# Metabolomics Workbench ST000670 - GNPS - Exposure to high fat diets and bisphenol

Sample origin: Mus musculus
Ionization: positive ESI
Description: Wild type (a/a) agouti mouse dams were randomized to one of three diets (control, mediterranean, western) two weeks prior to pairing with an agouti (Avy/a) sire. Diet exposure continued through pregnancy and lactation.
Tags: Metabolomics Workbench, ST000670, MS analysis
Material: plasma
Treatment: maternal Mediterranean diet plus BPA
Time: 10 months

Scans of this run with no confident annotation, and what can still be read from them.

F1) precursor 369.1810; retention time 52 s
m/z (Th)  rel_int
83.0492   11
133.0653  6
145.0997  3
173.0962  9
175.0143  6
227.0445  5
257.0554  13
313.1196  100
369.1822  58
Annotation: Ion formula probably C21H25N2O4+.
Fragment ions: 83.0492 C5H7O+; 133.0653 C9H9O+; 173.0962 C12H13O+; 227.0445 C12H7N2O3+; 257.0554 C13H9N2O4+; 313.1196 C17H17N2O4+ loss of C4H8; 369.1822 C21H25N2O4+ precursor

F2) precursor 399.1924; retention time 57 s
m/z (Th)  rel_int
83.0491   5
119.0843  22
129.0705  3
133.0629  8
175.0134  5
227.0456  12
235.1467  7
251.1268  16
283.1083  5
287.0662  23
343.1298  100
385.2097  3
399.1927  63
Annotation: Ranked ion formulas (unconfirmed): C22H27N2O5+ (75% of fragment height). Precursor loses C4H8 to 343.1298.

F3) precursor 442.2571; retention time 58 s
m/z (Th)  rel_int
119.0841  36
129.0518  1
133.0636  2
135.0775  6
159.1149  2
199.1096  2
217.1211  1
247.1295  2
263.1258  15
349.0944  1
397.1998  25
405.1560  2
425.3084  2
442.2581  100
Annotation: Ion formula probably C26H36NO5+.
Fragment ions: 119.0841 C9H11+; 133.0636 C9H9O+; 199.1096 C14H15O+; 263.1258 C15H19O4+; 397.1998 C24H29O5+ loss of C2H7N; 442.2581 C26H36NO5+ precursor

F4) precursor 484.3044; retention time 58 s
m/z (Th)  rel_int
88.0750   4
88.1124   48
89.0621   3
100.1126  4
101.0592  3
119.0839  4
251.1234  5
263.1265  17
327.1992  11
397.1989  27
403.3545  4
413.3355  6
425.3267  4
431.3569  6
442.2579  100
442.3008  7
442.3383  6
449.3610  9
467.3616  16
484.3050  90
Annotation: Precursor loses C3H6 to 442.2579. Low-mass fragments fit 88.1124 C5H14N+.

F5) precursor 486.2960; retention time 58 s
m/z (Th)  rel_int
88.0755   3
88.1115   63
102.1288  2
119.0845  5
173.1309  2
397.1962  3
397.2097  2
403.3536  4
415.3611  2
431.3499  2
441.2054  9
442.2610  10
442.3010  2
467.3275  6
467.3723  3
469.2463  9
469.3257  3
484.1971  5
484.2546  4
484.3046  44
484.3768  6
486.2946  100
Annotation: Low-mass fragments fit 88.1115 C5H14N+, 88.0755 C4H10NO+.

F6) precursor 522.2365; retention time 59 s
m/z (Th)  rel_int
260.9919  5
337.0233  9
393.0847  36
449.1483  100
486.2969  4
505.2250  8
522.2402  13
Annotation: Ranked ion formulas (unconfirmed): C23H40NO10S+ (77% of fragment height).

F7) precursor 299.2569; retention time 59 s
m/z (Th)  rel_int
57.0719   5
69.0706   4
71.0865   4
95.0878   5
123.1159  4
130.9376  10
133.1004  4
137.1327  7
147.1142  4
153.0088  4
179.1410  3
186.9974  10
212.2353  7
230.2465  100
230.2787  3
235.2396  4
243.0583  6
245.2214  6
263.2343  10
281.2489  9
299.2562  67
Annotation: The ion is C18H35O3+. A better scan would help confirm this. Much of the strong signal is not assigned to this ion.

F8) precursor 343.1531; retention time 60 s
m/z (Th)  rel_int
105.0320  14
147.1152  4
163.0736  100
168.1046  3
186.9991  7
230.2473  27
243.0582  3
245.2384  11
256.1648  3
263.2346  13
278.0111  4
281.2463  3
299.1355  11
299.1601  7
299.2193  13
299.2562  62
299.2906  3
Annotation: Likely Di(propylene glycol) dibenzoate, CC(COCC(C)OC(=O)c1ccccc1)OC(=O)c1ccccc1 or a close isomer (C20H22O5, [M+H]+).

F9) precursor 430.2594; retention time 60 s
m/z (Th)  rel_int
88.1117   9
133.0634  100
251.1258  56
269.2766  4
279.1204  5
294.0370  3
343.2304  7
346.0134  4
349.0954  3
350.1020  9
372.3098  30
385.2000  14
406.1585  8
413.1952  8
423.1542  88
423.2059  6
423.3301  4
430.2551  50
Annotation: Precursor loses C2H7N to 385.2000. Low-mass fragments fit 88.1117 C5H14N+.

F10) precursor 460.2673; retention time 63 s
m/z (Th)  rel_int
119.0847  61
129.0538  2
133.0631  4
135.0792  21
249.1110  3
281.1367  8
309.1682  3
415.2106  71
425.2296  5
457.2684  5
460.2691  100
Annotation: Ion formula probably C26H38NO6+.
Fragment ions: 119.0847 C9H11+; 133.0631 C9H9O+; 135.0792 C9H11O+; 281.1367 C15H21O5+; 309.1682 C17H25O5+; 415.2106 C24H31O6+ loss of C2H7N; 425.2296 C26H33O5+ loss of H2O + NH3; 460.2691 C26H38NO6+ precursor

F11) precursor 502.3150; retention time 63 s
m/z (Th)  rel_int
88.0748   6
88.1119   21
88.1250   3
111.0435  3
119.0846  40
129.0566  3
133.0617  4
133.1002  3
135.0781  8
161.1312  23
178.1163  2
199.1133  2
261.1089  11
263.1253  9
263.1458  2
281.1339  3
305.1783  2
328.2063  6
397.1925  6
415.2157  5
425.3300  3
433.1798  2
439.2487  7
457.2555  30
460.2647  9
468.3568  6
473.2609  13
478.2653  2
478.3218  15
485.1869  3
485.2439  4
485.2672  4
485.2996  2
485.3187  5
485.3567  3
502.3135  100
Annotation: Precursor loses C3H6 to 460.2647, C2H7N to 457.2555. Low-mass fragments fit 88.1119 C5H14N+, 88.0748 C4H10NO+.

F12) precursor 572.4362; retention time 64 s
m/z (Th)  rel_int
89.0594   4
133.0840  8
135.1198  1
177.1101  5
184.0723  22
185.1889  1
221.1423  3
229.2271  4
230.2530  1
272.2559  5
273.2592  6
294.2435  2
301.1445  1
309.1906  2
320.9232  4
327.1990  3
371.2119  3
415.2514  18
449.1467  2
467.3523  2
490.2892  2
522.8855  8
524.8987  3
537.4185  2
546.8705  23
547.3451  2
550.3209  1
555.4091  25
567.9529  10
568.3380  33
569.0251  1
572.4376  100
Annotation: Precursor loses NH3 to 555.4091. Low-mass fragments fit 89.0594 C4H9O2+.

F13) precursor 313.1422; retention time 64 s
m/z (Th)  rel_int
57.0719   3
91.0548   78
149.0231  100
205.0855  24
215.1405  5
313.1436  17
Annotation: Likely Benzyl butyl phthalate, CCCCOC(=O)c1ccccc1C(=O)OCc1ccccc1 or a close isomer (C19H20O4, [M+H]+). Class: Benzene and substituted derivatives.
Fragment ions: 91.0548 C7H7+; 149.0231 C8H5O3+; 205.0855 C12H13O3+; 313.1436 C19H21O4+ precursor
Possible structures for C19H20O4 [M+H]+ (probability): Benzyl butyl phthalate, CCCCOC(=O)c1ccccc1C(=O)OCc1ccccc1 0.45; not listed 0.55

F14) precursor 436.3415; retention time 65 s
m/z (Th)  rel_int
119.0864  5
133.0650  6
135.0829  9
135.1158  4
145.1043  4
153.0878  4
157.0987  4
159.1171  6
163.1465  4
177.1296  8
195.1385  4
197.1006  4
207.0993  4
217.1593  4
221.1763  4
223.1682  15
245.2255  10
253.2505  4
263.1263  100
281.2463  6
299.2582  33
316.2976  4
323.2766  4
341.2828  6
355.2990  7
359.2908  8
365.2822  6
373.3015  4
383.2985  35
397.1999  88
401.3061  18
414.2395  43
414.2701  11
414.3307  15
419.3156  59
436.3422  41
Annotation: Ion formula probably C26H46NO4+. Much of the strong signal is not assigned to this ion.

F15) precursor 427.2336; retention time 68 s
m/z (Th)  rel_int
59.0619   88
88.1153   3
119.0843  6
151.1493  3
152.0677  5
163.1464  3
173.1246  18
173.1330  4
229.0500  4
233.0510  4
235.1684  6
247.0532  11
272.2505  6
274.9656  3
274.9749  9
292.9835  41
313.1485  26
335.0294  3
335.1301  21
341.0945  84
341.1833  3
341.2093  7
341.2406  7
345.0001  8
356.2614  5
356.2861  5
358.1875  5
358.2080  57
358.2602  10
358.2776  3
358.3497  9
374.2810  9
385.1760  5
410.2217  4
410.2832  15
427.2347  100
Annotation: Ion formula probably C23H31N4O4+. This ion alone may not settle the call. Much of the strong signal is not assigned to this ion.
